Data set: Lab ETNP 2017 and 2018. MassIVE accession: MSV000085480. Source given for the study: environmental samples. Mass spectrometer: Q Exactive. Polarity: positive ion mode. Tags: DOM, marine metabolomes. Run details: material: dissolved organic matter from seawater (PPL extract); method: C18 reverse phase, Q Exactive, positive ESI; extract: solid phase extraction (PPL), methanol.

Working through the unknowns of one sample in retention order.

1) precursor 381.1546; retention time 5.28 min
- 105.0700,34 [C8H9+]
- 109.0648,33 [C7H9O+]
- 145.1008,38 [C11H13+]
- 157.1015,36 [C12H13+]
- 163.0751,33 [C10H11O2+]
- 173.0965,37 [C12H13O+]
- 201.0910,34 [C13H13O2+]
- 211.1127,36 [C15H15O+]
- 215.1075,49 [C14H15O2+]
- 229.1228,46 [C15H17O2+]
- 239.1073,34 [C16H15O2+]
- 243.1014,49 [C15H15O3+]
- 243.1386,36 [C16H19O2+]
- 257.1172,73 [C16H17O3+]
- 271.0979,35
- 271.1334,49 [C17H19O3+]
- 275.1285,42 [C16H19O4+]
- 285.1130,45 [C17H17O4+]
- 299.1287,51 [C18H19O4+]
- 303.1241,62
- 317.1397,46
- 331.1207,37
- 335.1501,35 [C18H23O6+]
- 345.1352,47
- 345.1665,49
- 349.1346,52
- 363.1458,78
- 381.1548,100 [C19H25O8+ precursor]
Result: Ion C19H25O8+, likely [M+H]+ of C19H24O8; structure open.

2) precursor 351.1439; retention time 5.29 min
- 119.0857,26 [C9H11+]
- 145.1012,27 [C11H13+]
- 157.1011,31 [C12H13+]
- 159.1168,27 [C12H15+]
- 171.1169,28 [C13H15+]
- 173.0962,33 [C12H13O+]
- 185.0960,26 [C13H13O+]
- 187.1115,30 [C13H15O+]
- 189.0909,27 [C12H13O2+]
- 199.1120,27 [C14H15O+]
- 203.1065,28 [C13H15O2+]
- 213.0915,34 [C14H13O2+]
- 217.1227,27 [C14H17O2+]
- 227.1070,46 [C15H15O2+]
- 231.1014,32 [C14H15O3+]
- 241.1221,26 [C16H17O2+]
- 245.1157,36
- 259.1332,27 [C16H19O3+]
- 273.1132,45 [C16H17O4+]
- 287.1291,46
- 291.1242,26
- 305.1394,34 [C17H21O5+]
- 315.1221,28 [C18H19O5+]
- 315.1595,32
- 319.1263,36
- 333.1354,56
- 333.1723,28
- 351.1455,100 [C18H23O7+ precursor]
Result: Ion C18H23O7+, likely [M+H]+ of C18H22O7; structure open.

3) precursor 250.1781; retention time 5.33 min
- 96.0808,6 [C6H10N+]
- 100.0756,8 [C5H10NO+]
- 100.1121,15 [C6H14N+]
- 111.0441,10 [C6H7O2+]
- 114.0914,100 [C6H12NO+]
- 128.0706,8 [C6H10NO2+]
- 141.1148,75
- 146.1176,7 [C7H16NO2+]
- 155.1123,30
- 166.1590,8 [C11H20N+]
- 169.1097,11
- 182.1540,33 [C11H20NO+]
- 199.1805,10
- 209.1649,5
- 210.1490,13 [C12H20NO2+]
- 224.1280,4
- 227.1755,4
- 232.0966,4
- 250.1808,5 [C15H24NO2+ precursor]
Result: Ion formula probably C15H24NO2+.
